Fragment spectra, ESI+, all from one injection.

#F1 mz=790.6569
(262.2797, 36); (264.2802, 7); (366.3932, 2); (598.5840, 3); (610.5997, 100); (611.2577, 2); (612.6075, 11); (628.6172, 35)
The ion is C48H88NO7+. A better scan would help confirm this. Retention 1347 s.

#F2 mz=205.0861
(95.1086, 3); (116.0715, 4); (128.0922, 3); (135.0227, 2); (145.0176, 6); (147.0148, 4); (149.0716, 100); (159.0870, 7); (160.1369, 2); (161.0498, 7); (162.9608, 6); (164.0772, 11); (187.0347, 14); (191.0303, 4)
The ion is C12H13O3+. A better scan would help confirm this. Much of the strong signal is not assigned to this ion. Retention 1357 s.

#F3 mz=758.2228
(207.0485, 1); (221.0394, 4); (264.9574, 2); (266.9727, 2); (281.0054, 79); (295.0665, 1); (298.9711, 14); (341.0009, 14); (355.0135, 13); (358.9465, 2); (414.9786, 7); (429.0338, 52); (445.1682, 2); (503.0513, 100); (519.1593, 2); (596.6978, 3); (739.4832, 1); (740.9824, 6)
Reads as siloxane background ion. A better scan would help confirm this. (p = 0.93). Retention 1362 s.

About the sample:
Organism or sample type: Homo sapiens
Instrument: LTQ Velos ETD
This injection: material: cerebrospinal fluid; clinical group: reference population (no known metabolic disease); method: lipidomics LC-MS/MS positive mode
Title: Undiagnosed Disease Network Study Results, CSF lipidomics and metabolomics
